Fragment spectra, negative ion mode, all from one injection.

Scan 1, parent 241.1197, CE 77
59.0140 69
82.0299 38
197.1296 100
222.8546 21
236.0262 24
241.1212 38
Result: Ion C11H17N2O4-, likely [M-H]- of C11H18N2O4; structure open. Estimated probability 0.88. The spectrum may be mixed. RT = 178 s.
Possible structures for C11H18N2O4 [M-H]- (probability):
- Pyroglutamylleucine, CC(C)CC(NC(=O)C1CCC(=O)N1)C(=O)O (30%)
- PyroglutamylIsoleucine, CCC(C)C(NC(=O)C1CCC(=O)N1)C(=O)O (6%)
- CN=C1CC(CO)CC(NCC(=O)O)=C1OC (in silico) (3%)
- none of these (61%)
Fragment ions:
- 59.0140 = C2H3O2-
- 82.0299 = C4H4NO-
- 197.1296 = C10H17N2O2- (loss of CO2)
- 241.1212 = C11H17N2O4- (precursor)

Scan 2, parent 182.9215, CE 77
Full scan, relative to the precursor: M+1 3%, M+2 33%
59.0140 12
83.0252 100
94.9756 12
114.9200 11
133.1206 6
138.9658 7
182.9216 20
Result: No annotation. RT = 178 s

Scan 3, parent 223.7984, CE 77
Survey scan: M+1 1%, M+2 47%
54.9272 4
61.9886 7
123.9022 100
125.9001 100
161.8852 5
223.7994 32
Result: Reads as inorganic or metal-containing ion. Estimated probability 0.80. RT = 178 s

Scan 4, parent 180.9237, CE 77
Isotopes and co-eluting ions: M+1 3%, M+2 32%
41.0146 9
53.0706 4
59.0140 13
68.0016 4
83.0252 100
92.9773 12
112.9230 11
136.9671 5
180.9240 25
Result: No annotation. RT = 178 s

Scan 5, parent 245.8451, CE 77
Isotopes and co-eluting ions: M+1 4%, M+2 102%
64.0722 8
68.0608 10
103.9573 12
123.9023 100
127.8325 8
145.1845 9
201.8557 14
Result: Reads as inorganic or metal-containing ion. Estimated probability 0.80. RT = 178 s

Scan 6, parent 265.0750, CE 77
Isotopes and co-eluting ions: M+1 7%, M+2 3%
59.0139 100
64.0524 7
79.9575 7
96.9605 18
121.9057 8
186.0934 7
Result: Ion C10H17O6S-, likely [M-H]- of C10H18O6S; structure open. This scan alone may not settle the call. Estimated probability 0.73. RT = 179 s.
Fragment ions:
- 59.0139 = C2H3O2-
- 96.9605 = HO4S-

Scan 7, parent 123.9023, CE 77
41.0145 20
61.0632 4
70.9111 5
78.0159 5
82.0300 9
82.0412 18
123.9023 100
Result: No confident match or formula. RT = 180 s

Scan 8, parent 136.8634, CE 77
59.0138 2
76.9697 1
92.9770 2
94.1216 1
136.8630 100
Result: Reads as inorganic or metal-containing ion. This scan alone may not settle the call. Estimated probability 0.78. RT = 181 s

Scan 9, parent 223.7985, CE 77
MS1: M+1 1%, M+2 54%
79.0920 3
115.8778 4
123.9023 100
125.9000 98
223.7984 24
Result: Reads as inorganic or metal-containing ion. Estimated probability 0.65. RT = 181 s

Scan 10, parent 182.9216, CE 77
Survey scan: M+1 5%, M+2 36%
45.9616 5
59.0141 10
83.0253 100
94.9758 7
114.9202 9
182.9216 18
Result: Not annotated. RT = 181 s

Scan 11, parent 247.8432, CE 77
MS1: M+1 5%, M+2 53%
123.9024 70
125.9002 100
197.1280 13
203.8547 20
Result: Reads as inorganic or metal-containing ion. Estimated probability 0.80. RT = 181 s

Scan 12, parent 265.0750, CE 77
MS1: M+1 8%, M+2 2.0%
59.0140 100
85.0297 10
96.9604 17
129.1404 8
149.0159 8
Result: Ion C10H17O6S-, likely [M-H]- of C10H18O6S; structure open. This scan alone may not settle the call. Estimated probability 0.72. RT = 182 s.
Fragment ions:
- 59.0140 = C2H3O2-
- 85.0297 = C4H5O2-
- 96.9604 = HO4S-

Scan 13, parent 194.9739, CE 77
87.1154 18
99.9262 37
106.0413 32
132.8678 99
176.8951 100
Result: Reads as inorganic or metal-containing ion. Estimated probability 0.80. The spectrum may be mixed. RT = 183 s

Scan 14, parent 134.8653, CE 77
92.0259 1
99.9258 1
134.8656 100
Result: Reads as inorganic or metal-containing ion. This scan alone may not settle the call. Estimated probability 0.78. RT = 183 s

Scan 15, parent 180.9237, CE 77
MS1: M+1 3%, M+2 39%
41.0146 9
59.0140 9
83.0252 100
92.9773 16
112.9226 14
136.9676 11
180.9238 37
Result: Not annotated. RT = 184 s

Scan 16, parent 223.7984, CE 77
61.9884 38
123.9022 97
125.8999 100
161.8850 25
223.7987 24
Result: Reads as inorganic or metal-containing ion. Estimated probability 0.80. RT = 184 s

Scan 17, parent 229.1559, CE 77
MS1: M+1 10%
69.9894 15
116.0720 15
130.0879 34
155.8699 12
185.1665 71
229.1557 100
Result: Ion C11H21N2O3-, likely [M-H]- of C11H22N2O3; structure open. Estimated probability 0.90. RT = 184 s.
Possible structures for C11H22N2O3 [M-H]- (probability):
- Valylleucine, CC(C)CC(NC(=O)C(N)C(C)C)C(=O)O (37%)
- Leucylvaline, CC(C)CC(N)C(=O)NC(C(=O)O)C(C)C (9%)
- H-Ile-Val-OH, CCC(C)C(N)C(=O)NC(C(=O)O)C(C)C (5%)
- none of these (49%)
Fragment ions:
- 116.0720 = C5H10NO2-
- 130.0879 = C6H12NO2- (loss of C5H9NO)
- 185.1665 = C10H21N2O- (loss of CO2)
- 229.1557 = C11H21N2O3- (precursor)

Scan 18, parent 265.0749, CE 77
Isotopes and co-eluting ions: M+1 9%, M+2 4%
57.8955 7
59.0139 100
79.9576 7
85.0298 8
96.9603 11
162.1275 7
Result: Ion C10H17O6S-, likely [M-H]- of C10H18O6S; structure open. This scan alone may not settle the call. Estimated probability 0.74. RT = 185 s.
Fragment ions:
- 59.0139 = C2H3O2-
- 85.0298 = C4H5O2-
- 96.9603 = HO4S-

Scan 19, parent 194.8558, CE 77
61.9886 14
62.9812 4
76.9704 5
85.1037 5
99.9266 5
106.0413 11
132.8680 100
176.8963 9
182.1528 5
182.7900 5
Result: Reads as inorganic or metal-containing ion. Estimated probability 0.80. RT = 185 s

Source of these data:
Instrument: Thermo Orbitrap Exploris 240
Preparation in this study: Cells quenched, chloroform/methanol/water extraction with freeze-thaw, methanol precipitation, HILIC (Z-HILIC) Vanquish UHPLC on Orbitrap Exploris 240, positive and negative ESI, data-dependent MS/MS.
Run type: pooled QC
Run details: material: Bacterial cells
Dataset: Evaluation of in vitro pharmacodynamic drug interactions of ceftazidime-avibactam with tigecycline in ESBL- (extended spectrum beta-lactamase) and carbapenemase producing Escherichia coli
